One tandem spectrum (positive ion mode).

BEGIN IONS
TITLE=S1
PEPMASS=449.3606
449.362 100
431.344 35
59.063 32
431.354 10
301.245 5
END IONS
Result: Best ion formula, uncertain: C28H49O4+. This ion alone may not settle the call. tR 114 s.

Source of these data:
Method: QTOF positive mode
Run type: pooled QC
Project: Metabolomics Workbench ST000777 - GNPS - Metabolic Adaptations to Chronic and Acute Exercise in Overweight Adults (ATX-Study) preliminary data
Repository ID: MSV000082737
